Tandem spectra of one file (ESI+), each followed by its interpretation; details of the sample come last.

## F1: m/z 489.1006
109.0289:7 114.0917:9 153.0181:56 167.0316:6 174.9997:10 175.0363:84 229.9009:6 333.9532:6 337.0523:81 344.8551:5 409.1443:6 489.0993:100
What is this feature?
By mass alone: 114.0917 C6H12NO+, 109.0289 C6H5O2+. Observed at 2.2 min.

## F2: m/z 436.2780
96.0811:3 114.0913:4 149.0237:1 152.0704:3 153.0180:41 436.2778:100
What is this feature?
By mass alone: 114.0913 C6H12NO+, 96.0811 C6H10N+. Observed at 2.2 min.

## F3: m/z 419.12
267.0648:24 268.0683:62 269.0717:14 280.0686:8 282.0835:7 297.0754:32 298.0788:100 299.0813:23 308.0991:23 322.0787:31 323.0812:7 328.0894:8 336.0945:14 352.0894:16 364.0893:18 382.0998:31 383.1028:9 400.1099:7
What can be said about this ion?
Unassigned. Observed at 2.3 min.

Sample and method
Species: Euphorbiaceae
Mass spectrometer: Q-Exactive Plus
Preparation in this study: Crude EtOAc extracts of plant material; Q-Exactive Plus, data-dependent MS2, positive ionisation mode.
Method: Q-Exactive Plus, ddMS2, positive mode
Extract: ethyl acetate
Setting: New Caledonia
Material: plant crude extract
Title: New Caledonian Euphorbiaceae part1
Keywords: euphorbiaceae, new-caledonia
